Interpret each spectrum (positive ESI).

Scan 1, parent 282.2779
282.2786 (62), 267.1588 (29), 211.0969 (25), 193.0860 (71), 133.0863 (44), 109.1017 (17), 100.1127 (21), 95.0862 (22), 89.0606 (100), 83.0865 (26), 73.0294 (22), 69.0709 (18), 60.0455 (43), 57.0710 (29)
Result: Ion formula C18H36NO+; adduct and structure open. Possibly formed in the source. It comes off at 16.3 min.

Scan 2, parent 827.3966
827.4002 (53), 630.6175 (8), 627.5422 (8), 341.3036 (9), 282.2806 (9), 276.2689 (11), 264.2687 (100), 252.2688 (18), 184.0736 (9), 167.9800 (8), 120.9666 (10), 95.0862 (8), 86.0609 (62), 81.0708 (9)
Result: By mass alone: 95.0862 C7H11+, 86.0609 C4H8NO+, 81.0708 C6H9+. It comes off at 16.0 min.

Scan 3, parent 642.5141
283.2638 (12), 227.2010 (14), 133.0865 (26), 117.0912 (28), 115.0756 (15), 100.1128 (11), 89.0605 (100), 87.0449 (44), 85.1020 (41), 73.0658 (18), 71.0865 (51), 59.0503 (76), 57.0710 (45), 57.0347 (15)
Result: Likely formula C33H68O10 ([M+NH4]+, ion C33H72NO10+). Likely class: Organooxygen compounds. (p = 0.94). It comes off at 16.3 min.
Annotated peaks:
m/z 283.2638 C18H35O2+
m/z 227.2010 C14H27O2+
m/z 133.0865 C6H13O3+
m/z 117.0912 C6H13O2+
m/z 115.0756 C6H11O2+
m/z 89.0605 C4H9O2+
m/z 87.0449 C4H7O2+
m/z 85.1020 C6H13+
m/z 73.0658 C4H9O+
m/z 71.0865 C5H11+
m/z 59.0503 C3H7O+
m/z 57.0710 C4H9+
m/z 57.0347 C3H5O+
Possible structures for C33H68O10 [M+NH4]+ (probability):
CCCCCCCCCCCCOCC(C)OCC(C)OCC(C)OCCOCCOCCOCCOCCOCCO (0.15)
CCCCCCCCCCCCCOCC(C)OCC(C)OCCOCCOCCOCCOCCOCCOCCO (0.06)
none of these (0.79)

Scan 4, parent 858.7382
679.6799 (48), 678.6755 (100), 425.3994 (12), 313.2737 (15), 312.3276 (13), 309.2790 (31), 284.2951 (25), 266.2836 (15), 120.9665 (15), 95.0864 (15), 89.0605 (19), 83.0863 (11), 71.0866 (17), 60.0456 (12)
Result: Probably HexCer 44:0;O3, C50H99NO9, as [M+H]+. (p = 0.88). It comes off at 16.7 min.
Annotated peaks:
m/z 678.6755 C44H88NO3+
m/z 425.3994 C27H53O3+
m/z 313.2737 C19H37O3+
m/z 312.3276 C20H42NO+
m/z 309.2790 C20H37O2+
m/z 284.2951 C18H38NO+
m/z 95.0864 C7H11+
m/z 83.0863 C6H11+
m/z 71.0866 C5H11+
m/z 60.0456 C2H6NO+

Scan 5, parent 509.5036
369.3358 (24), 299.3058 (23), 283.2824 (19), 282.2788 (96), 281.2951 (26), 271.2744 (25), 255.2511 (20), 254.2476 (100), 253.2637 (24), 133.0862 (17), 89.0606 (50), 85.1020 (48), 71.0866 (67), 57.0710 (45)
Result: [M+H]+ of C32H64N2O2; probably N-[2-(tetradecanoylamino)ethyl]hexadecanamide, CCCCCCCCCCCCCCCC(=O)NCCNC(=O)CCCCCCCCCCCCC or a near isomer. (p = 0.74). It comes off at 16.5 min.
Annotated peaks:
m/z 299.3058 C18H39N2O+
m/z 282.2788 C18H36NO+
m/z 281.2951 C18H37N2+
m/z 271.2744 C16H35N2O+
m/z 254.2476 C16H32NO+
m/z 253.2637 C16H33N2+
m/z 85.1020 C6H13+
m/z 71.0866 C5H11+
m/z 57.0710 C4H9+
Possible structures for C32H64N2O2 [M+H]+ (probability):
N-[2-(tetradecanoylamino)ethyl]hexadecanamide, CCCCCCCCCCCCCCCC(=O)NCCNC(=O)CCCCCCCCCCCCC (0.74)
none of these (0.26)

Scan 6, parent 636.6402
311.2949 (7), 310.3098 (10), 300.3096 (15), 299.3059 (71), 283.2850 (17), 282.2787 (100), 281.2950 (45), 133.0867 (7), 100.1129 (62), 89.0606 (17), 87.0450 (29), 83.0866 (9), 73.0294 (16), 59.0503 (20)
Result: Formula candidates: C40H82N3O2+ 0.09. By mass alone: 133.0867 C6H13O3+, 100.1129 C6H14N+, 89.0606 C4H9O2+, 87.0450 C4H7O2+, 83.0866 C6H11+, 73.0294 C3H5O2+. It comes off at 17.0 min.

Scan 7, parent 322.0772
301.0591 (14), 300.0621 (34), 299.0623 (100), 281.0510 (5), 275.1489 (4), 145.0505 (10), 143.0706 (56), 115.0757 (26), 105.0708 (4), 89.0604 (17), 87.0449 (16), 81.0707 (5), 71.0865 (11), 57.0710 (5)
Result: Likely siloxane background ion. (p = 0.95). It comes off at 16.4 min.

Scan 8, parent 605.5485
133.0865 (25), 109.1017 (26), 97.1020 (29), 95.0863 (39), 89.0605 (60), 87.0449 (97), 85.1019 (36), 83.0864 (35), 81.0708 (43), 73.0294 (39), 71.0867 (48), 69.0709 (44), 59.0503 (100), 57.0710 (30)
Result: By mass alone: 133.0865 C6H13O3+, 109.1017 C8H13+, 97.1020 C7H13+, 95.0863 C7H11+, 89.0605 C4H9O2+, 87.0449 C4H7O2+, 85.1019 C6H13+, 83.0864 C6H11+, 81.0708 C6H9+, 73.0294 C3H5O2+, 69.0709 C5H9+. It comes off at 16.2 min.

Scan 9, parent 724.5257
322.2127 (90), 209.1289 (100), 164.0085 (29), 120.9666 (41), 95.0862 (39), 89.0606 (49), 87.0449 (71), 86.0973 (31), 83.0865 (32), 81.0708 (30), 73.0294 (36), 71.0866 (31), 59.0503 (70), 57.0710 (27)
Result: Ion formula C39H76NNaO7P+; adduct and structure open. Likely class: Glycerophospholipids. Another ion of the same compound would help confirm this. (p = 0.97). It comes off at 16.0 min.
Annotated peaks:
m/z 164.0085 C2H8NNaO4P+
m/z 95.0862 C7H11+
m/z 87.0449 C4H7O2+
m/z 86.0973 C5H12N+
m/z 83.0865 C6H11+
m/z 81.0708 C6H9+
m/z 73.0294 C3H5O2+
m/z 71.0866 C5H11+
m/z 59.0503 C3H7O+
m/z 57.0710 C4H9+

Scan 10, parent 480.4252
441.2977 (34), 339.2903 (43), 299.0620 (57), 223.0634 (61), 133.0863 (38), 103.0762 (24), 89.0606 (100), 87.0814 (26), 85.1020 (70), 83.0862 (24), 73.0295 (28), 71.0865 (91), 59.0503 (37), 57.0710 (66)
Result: Ion formula probably C26H58NO6+. (p = 0.58). It comes off at 16.6 min.
Annotated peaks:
m/z 103.0762 C5H11O2+
m/z 87.0814 C5H11O+
m/z 85.1020 C6H13+
m/z 83.0862 C6H11+
m/z 73.0295 C3H5O2+
m/z 71.0865 C5H11+
m/z 59.0503 C3H7O+
m/z 57.0710 C4H9+
Possible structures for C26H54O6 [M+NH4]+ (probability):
2-[2-[2-[2-(2-hexadecoxyethoxy)ethoxy]ethoxy]ethoxy]ethanol, CCCCCCCCCCCCCCCCOCCOCCOCCOCCOCCO (0.33)
CCCCCCCCCCCCCCCCC(COCCOCCOCCO)OCCO (0.03)
none of these (0.64)

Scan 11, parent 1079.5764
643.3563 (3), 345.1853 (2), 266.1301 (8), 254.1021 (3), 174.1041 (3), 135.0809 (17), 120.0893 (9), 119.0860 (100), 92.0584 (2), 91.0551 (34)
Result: By mass alone: 119.0860 C9H11+, 91.0551 C7H7+. It comes off at 16.8 min.

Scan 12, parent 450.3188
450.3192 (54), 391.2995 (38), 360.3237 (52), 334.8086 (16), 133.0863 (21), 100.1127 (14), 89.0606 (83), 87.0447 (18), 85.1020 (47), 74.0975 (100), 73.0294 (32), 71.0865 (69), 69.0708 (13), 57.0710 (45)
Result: Ion formula probably C24H45NNaO5+. Another ion of the same compound would help confirm this. (p = 0.87). It comes off at 16.3 min.
Annotated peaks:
m/z 450.3192 precursor
m/z 360.3237 C22H43NNaO+ (loss of C2H2O4)
m/z 100.1127 C6H14N+
m/z 87.0447 C4H7O2+
m/z 85.1020 C6H13+
m/z 74.0975 C4H12N+
m/z 73.0294 C3H5O2+
m/z 71.0865 C5H11+
m/z 69.0708 C5H9+
m/z 57.0710 C4H9+

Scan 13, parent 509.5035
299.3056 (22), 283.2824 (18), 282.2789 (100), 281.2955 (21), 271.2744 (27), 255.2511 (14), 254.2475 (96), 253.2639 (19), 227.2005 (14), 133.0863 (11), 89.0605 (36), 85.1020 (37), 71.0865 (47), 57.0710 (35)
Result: Ion formula probably C32H65N2O2+. (p = 0.58). It comes off at 16.8 min.
Annotated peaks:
m/z 299.3056 C18H39N2O+
m/z 282.2789 C18H36NO+
m/z 281.2955 C18H37N2+
m/z 271.2744 C16H35N2O+
m/z 254.2475 C16H32NO+
m/z 253.2639 C16H33N2+
m/z 227.2005 C14H27O2+
m/z 85.1020 C6H13+
m/z 71.0865 C5H11+
m/z 57.0710 C4H9+

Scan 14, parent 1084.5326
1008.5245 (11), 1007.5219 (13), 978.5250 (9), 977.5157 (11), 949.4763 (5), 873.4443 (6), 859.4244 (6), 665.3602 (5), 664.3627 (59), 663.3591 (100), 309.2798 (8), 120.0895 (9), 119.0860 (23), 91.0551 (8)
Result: By mass alone: 119.0860 C9H11+, 91.0551 C7H7+. It comes off at 17.0 min.

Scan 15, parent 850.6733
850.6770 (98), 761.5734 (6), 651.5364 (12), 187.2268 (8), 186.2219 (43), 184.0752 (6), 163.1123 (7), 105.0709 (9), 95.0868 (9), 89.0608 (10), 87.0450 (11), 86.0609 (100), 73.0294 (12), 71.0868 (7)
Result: Probably HexCer 42:1;O3, C48H93NO9, as [M+Na]+. Another ion of the same compound would help confirm this. (p = 0.83). It comes off at 16.6 min.
Annotated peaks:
m/z 850.6770 precursor
m/z 186.2219 C12H28N+
m/z 163.1123 C11H15O+
m/z 105.0709 C8H9+
m/z 95.0868 C7H11+
m/z 87.0450 C4H7O2+
m/z 86.0609 C4H8NO+
m/z 73.0294 C3H5O2+

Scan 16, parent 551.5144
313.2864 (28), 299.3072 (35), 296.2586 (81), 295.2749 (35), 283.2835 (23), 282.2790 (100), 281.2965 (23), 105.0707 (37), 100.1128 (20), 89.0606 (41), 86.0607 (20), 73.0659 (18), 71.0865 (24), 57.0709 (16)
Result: By mass alone: 105.0707 C8H9+, 100.1128 C6H14N+, 89.0606 C4H9O2+, 86.0607 C4H8NO+, 71.0865 C5H11+, 57.0709 C4H9+. It comes off at 16.2 min.

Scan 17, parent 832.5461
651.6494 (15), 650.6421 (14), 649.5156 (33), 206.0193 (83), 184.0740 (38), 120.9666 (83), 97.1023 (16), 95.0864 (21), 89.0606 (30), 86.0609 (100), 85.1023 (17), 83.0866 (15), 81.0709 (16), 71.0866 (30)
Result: Likely formula C45H80NO9P ([M+Na]+, ion C45H80NNaO9P+). Likely class: Glycerophospholipids. (p = 0.79). It comes off at 16.1 min.
Annotated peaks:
m/z 206.0193 C4H10NNaO5P+
m/z 97.1023 C7H13+
m/z 95.0864 C7H11+
m/z 86.0609 C4H8NO+
m/z 85.1023 C6H13+
m/z 83.0866 C6H11+
m/z 81.0709 C6H9+
m/z 71.0866 C5H11+

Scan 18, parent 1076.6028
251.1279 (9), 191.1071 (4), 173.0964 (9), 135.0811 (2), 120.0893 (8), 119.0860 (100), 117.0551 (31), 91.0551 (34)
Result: By mass alone: 119.0860 C9H11+, 117.0551 C5H9O3+, 91.0551 C7H7+. It comes off at 16.6 min.

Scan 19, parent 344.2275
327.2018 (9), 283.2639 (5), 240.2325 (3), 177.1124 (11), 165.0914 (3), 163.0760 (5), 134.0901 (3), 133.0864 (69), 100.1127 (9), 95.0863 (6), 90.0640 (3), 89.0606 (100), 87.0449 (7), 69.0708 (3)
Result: Tentatively heptaethylene glycol, OCCOCCOCCOCCOCCOCCOCCO (C14H30O8, [M+NH4]+). Likely class: Organooxygen compounds. (p = 0.55). It comes off at 16.1 min.
Annotated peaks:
m/z 327.2018 C14H31O8+ (loss of NH3)
m/z 177.1124 C8H17O4+
m/z 163.0760 C10H11O2+
m/z 133.0864 C6H13O3+
m/z 95.0863 C7H11+
m/z 89.0606 C4H9O2+
m/z 87.0449 C4H7O2+
Possible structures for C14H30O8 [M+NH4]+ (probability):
heptaethylene glycol, OCCOCCOCCOCCOCCOCCOCCO (0.55)
none of these (0.45)

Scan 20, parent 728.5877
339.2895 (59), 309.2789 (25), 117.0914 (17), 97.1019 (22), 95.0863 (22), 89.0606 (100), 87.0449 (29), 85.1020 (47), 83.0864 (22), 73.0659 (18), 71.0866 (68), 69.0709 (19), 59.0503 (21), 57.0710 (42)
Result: Tentatively CCCCCCCCCCCCCCCCCCOCCOCCOCCOCCOCCOCCOCCOCCOCCOCCO or a related isomer (C38H78O11, [M+NH4]+). (p = 0.51). It comes off at 16.9 min.
Annotated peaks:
m/z 339.2895 C21H39O3+
m/z 309.2789 C20H37O2+
m/z 117.0914 C6H13O2+
m/z 97.1019 C7H13+
m/z 95.0863 C7H11+
m/z 87.0449 C4H7O2+
m/z 85.1020 C6H13+
m/z 83.0864 C6H11+
m/z 73.0659 C4H9O+
m/z 71.0866 C5H11+
m/z 69.0709 C5H9+
m/z 59.0503 C3H7O+
m/z 57.0710 C4H9+
Possible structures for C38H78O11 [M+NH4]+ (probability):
CCCCCCCCCCCCCCCCCCOCCOCCOCCOCCOCCOCCOCCOCCOCCOCCO (0.26)
none of these (0.74)

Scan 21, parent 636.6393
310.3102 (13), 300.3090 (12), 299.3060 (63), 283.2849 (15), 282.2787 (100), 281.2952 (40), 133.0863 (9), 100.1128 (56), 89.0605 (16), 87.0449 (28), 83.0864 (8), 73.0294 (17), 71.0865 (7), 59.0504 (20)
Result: Formula candidates: C40H82N3O2+ 0.20. By mass alone: 100.1128 C6H14N+, 89.0605 C4H9O2+, 87.0449 C4H7O2+, 83.0864 C6H11+, 73.0294 C3H5O2+, 71.0865 C5H11+. It comes off at 16.4 min.

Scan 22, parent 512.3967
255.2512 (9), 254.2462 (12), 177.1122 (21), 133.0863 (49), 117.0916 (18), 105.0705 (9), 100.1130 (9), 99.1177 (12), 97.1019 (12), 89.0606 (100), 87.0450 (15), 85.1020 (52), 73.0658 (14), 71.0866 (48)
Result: Formula candidates: C29H54NO6+ 0.30. By mass alone: 117.0916 C6H13O2+, 105.0705 C8H9+, 100.1130 C6H14N+, 99.1177 C7H15+, 97.1019 C7H13+, 89.0606 C4H9O2+, 87.0450 C4H7O2+, 85.1020 C6H13+, 73.0658 C4H9O+, 71.0866 C5H11+. It comes off at 17.0 min.

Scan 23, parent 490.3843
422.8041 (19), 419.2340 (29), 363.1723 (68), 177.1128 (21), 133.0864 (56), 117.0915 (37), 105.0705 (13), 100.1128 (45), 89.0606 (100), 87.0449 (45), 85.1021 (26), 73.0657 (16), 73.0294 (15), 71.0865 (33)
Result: By mass alone: 133.0864 C6H13O3+, 117.0915 C6H13O2+, 105.0705 C8H9+, 100.1128 C6H14N+, 89.0606 C4H9O2+, 87.0449 C4H7O2+, 85.1021 C6H13+, 73.0657 C4H9O+, 73.0294 C3H5O2+, 71.0865 C5H11+. It comes off at 16.3 min.

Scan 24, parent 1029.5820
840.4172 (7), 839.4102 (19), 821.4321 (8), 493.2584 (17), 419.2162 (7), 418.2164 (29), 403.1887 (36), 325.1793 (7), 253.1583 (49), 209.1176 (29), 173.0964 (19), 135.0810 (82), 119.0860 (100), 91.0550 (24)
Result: By mass alone: 135.0810 C9H11O+, 119.0860 C9H11+, 91.0550 C7H7+. It comes off at 16.6 min.

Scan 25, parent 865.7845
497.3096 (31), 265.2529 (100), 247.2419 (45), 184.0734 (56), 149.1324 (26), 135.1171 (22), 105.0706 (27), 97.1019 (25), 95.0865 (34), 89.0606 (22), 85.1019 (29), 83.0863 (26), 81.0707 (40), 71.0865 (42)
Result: By mass alone: 149.1324 C11H17+, 135.1171 C10H15+, 105.0706 C8H9+, 97.1019 C7H13+, 95.0865 C7H11+, 89.0606 C4H9O2+, 85.1019 C6H13+, 83.0863 C6H11+, 81.0707 C6H9+, 71.0865 C5H11+. It comes off at 16.5 min.

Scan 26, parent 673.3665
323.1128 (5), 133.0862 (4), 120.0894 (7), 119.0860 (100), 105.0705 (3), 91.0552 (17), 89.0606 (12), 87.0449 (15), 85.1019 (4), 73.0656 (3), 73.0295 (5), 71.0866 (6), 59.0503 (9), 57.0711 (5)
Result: By mass alone: 119.0860 C9H11+, 91.0552 C7H7+, 89.0606 C4H9O2+, 87.0449 C4H7O2+, 71.0866 C5H11+. It comes off at 16.9 min.

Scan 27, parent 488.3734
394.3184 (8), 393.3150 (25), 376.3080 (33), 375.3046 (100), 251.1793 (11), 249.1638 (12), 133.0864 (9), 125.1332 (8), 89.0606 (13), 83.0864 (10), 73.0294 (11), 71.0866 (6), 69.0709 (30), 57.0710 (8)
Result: Ion formula probably C30H50NO4+. Likely class: Steroids and steroid derivatives. (p = 0.87). It comes off at 16.8 min.
Annotated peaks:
m/z 393.3150 C28H41O+ (loss of C2H9NO3)
m/z 375.3046 C28H39+
m/z 251.1793 C19H23+
m/z 249.1638 C19H21+
m/z 125.1332 C9H17+
m/z 83.0864 C6H11+
m/z 73.0294 C3H5O2+
m/z 71.0866 C5H11+
m/z 69.0709 C5H9+
m/z 57.0710 C4H9+

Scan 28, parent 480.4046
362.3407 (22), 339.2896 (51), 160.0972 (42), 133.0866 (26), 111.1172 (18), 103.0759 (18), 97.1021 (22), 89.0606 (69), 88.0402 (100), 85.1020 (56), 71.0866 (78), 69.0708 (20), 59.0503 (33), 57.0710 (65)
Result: Ion formula probably C29H54NO4+. (p = 0.60). It comes off at 16.0 min.
Annotated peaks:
m/z 339.2896 C21H39O3+
m/z 160.0972 C7H14NO3+
m/z 111.1172 C8H15+
m/z 103.0759 C5H11O2+
m/z 97.1021 C7H13+
m/z 88.0402 C3H6NO2+
m/z 85.1020 C6H13+
m/z 71.0866 C5H11+
m/z 69.0708 C5H9+
m/z 59.0503 C3H7O+
m/z 57.0710 C4H9+

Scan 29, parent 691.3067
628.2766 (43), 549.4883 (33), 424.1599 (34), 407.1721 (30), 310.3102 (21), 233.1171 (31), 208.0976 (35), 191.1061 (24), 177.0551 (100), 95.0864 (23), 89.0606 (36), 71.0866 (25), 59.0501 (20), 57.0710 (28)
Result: By mass alone: 95.0864 C7H11+, 89.0606 C4H9O2+, 71.0866 C5H11+, 59.0501 C3H7O+. It comes off at 16.1 min.

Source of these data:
Mass spectrometer: Q Exactive
Run details: run type: blank
Dataset: Fusarium
